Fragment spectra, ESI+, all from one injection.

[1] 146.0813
55.0547 (173, C4H7+), 71.0495 (546, C4H7O+), 72.0528 (248), 72.0811 (193, C4H10N+), 73.0536 (162), 81.0336 (199, C5H5O+), 83.0493 (144, C5H7O+), 84.0445 (841, C4H6NO+), 84.0809 (248, C5H10N+), 85.0285 (320, C4H5O2+), 85.0649 (141, C5H9O+), 97.0077 (198), 99.0441 (692, C5H7O2+), 100.0758 (281, C5H10NO+), 100.1122 (999), 101.0598 (291, C5H9O2+), 102.0550 (313, C4H8NO2+), 107.0856 (266), 111.0443 (321, C6H7O2+), 118.0653 (144), 118.9676 (185), 122.0194 (547), 123.9645 (228), 127.1031 (152), 128.0708 (256, C6H10NO2+), 129.0547 (150, C6H9O3+), 130.0502 (301, C5H8NO3+), 146.0815 (224, C6H12NO3+ precursor)
Annotation?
Likely formula C6H11NO3 ([M+H]+, ion C6H12NO3+). Estimated probability 0.76. RT = 0.9 min

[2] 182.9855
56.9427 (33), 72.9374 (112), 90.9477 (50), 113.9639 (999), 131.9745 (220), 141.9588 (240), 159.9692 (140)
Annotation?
Likely inorganic or metal-containing ion. Estimated probability 0.80. RT = 0.8 min

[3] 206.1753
69.0338 (32), 71.0494 (79, C4H7O+), 73.0651 (34), 84.9598 (32), 85.0649 (77, C5H9O+), 97.1012 (142, C7H13+), 107.0498 (34), 107.0857 (218, C8H11+), 109.0647 (57, C7H9O+), 111.0442 (42), 116.0530 (42), 125.0600 (70), 125.0964 (377, C8H13O+), 142.0946 (34), 143.1069 (999, C8H15O2+), 144.1102 (87), 149.0960 (61), 153.0548 (83), 155.1069 (51), 156.9753 (40), 161.0593 (63), 162.0912 (35), 171.0653 (68), 171.1016 (38), 178.0501 (66), 184.9699 (177), 189.1132 (33), 201.9335 (61)
Best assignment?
Likely formula C10H20O3 ([M+NH4]+, ion C10H24NO3+). Estimated probability 0.80. RT = 0.9 min

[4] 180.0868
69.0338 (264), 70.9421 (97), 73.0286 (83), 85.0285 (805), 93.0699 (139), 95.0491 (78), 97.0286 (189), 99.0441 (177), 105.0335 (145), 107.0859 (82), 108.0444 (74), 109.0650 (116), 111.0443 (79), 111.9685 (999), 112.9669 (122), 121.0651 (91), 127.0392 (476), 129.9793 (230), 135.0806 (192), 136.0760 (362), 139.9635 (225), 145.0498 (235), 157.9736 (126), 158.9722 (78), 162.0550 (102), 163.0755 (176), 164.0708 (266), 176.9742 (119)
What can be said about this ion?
Likely formula C6H10O5 ([M+NH4]+, ion C6H14NO5+). Some main peaks are unassigned, so the spectrum may be mixed. RT = 0.9 min

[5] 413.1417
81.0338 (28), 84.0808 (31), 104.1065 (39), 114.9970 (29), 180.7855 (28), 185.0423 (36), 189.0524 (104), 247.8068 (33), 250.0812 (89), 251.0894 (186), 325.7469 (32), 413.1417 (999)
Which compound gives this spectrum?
Neutral losses: C6H10O5 to 251.0894. Low-mass fragments fit 84.0808 C5H10N+, 81.0338 C5H5O+. Formula: undetermined. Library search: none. RT = 0.8 min

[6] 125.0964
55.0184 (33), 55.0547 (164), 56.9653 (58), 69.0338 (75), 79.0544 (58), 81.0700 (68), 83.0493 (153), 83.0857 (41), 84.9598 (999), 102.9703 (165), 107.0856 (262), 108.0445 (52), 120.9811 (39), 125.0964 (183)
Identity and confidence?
Likely formula C8H12O ([M+H]+, ion C8H13O+). Some main peaks are unassigned, so the spectrum may be mixed. RT = 0.9 min

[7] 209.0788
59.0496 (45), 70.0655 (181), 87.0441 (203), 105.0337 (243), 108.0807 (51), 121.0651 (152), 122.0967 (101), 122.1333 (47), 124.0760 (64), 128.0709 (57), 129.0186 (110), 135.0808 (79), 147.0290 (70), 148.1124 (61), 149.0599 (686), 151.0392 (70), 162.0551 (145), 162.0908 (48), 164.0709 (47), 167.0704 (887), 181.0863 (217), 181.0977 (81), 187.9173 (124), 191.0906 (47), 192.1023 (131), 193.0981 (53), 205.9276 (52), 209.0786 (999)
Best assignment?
Low-mass fragments fit 147.0290 C5H7O5+, 129.0186 C5H5O4+, 128.0709 C6H10NO2+, 87.0441 C4H7O2+, 70.0655 C4H8N+, 59.0496 C3H7O+. Formula: undetermined. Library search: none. RT = 0.8 min

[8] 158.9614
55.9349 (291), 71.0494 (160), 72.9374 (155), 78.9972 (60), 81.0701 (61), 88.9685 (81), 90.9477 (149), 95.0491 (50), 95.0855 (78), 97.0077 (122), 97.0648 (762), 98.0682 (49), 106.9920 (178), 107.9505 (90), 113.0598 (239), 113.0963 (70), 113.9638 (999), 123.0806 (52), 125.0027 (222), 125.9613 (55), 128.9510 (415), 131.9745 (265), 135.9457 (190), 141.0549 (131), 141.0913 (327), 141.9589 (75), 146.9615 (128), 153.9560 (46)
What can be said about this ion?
Likely inorganic or metal-containing ion. Estimated probability 0.80. RT = 0.8 min

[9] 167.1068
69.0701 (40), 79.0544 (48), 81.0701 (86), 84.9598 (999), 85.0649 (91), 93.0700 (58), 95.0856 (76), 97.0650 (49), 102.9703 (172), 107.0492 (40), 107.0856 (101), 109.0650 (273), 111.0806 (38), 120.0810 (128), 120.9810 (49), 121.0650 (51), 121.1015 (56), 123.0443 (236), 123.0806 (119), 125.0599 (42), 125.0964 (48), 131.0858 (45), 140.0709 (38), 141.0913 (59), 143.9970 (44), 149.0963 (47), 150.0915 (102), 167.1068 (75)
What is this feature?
Neutral losses: C2H4O2 to 107.0856. Low-mass fragments fit 141.0913 C8H13O2+, 123.0806 C8H11O+, 123.0443 C7H7O2+, 121.1015 C9H13+, 121.0650 C8H9O+, 120.0810 C8H10N+, 109.0650 C7H9O+, 107.0856 C8H11+, 95.0856 C7H11+, 93.0700 C7H9+, 85.0649 C5H9O+, 81.0701 C6H9+. Formula: undetermined. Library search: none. RT = 0.8 min

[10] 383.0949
127.0399 (8), 147.0325 (7), 151.0392 (9, C8H7O3+), 180.0990 (7), 185.0425 (218, C6H10NaO5+), 186.0460 (13), 193.8124 (9), 220.0338 (8), 221.0422 (129, C9H10NaO5+), 222.0453 (23), 248.8875 (9), 344.3607 (9), 383.0949 (999, C15H20NaO10+ precursor)
Which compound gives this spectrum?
Likely Benzoic acid + 1O, 2MeO, O-Hex, COc1cc(C(=O)OC2OC(CO)C(O)C(O)C2O)cc(OC)c1O or a close isomer (C15H20O10, [M+Na]+). Likely class: Tannins. Estimated probability 0.80. RT = 0.9 min.
Chance of each structure for C15H20O10 [M+Na]+: Benzoic acid + 1O, 2MeO, O-Hex, COc1cc(C(=O)OC2OC(CO)C(O)C(O)C2O)cc(OC)c1O: 13%; Glucosyringic acid, COc1cc(C(=O)O)cc(OC)c1OC1OC(CO)C(O)C(O)C1O: 4%; other: 83%

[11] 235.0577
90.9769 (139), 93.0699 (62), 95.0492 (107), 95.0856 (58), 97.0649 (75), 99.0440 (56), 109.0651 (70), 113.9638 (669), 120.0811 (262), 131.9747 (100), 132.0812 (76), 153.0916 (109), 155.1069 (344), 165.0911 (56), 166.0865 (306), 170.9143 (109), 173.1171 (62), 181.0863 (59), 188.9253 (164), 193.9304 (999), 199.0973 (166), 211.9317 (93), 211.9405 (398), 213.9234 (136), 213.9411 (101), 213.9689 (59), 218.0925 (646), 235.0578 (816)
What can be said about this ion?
Likely inorganic or metal-containing ion. A better scan would help confirm this. Estimated probability 0.78. RT = 0.9 min

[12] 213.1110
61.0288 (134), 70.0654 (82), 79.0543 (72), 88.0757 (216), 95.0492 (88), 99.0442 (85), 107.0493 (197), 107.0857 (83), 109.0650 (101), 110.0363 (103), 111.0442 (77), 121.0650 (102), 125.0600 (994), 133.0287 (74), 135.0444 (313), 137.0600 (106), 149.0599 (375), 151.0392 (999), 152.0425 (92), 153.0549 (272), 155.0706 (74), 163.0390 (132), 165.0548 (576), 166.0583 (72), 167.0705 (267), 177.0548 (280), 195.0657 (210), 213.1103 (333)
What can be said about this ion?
Low-mass fragments fit 167.0705 C9H11O3+, 155.0706 C8H11O3+, 153.0549 C8H9O3+, 137.0600 C8H9O2+, 125.0600 C7H9O2+, 121.0650 C8H9O+, 111.0442 C6H7O2+, 109.0650 C7H9O+, 107.0857 C8H11+, 107.0493 C7H7O+, 99.0442 C5H7O2+, 95.0492 C6H7O+, 88.0757 C4H10NO+, 79.0543 C6H7+, 70.0654 C4H8N+, 61.0288 C2H5O2+. Formula: undetermined. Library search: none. RT = 0.9 min

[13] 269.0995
50.9073 (15), 70.0655 (20), 71.9823 (17), 84.0809 (22), 91.8886 (24), 94.1314 (19), 107.0855 (19, C8H11+), 137.0602 (22, C8H9O2+), 189.0375 (20, C5H10NaO6+), 228.1857 (21), 233.0786 (25), 244.1649 (20), 251.0891 (243, C11H16NaO5+), 252.0932 (26), 261.9431 (22), 269.0996 (999, C11H18NaO6+ precursor)
Which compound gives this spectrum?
Tentative composition C11H18NaO6+. A better scan would help confirm this. Estimated probability 0.79. RT = 0.9 min

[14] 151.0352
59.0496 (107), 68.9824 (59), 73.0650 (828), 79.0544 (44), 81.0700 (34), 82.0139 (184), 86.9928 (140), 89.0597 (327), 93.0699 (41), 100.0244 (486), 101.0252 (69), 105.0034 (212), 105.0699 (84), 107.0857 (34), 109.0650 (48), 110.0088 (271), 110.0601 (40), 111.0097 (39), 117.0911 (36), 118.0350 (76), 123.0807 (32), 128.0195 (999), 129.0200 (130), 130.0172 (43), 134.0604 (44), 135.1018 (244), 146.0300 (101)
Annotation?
Likely magnesium adduct ion: MgC5H7N2O2+. A better scan would help confirm this. Estimated probability 0.77. RT = 0.8 min

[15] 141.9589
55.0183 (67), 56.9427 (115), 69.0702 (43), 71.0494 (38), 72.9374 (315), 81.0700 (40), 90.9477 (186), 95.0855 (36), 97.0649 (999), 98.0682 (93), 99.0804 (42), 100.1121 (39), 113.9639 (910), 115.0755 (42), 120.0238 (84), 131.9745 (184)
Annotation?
Likely iron adduct ion: FeC3H4NO2+. Estimated probability 0.97. RT = 0.7 min
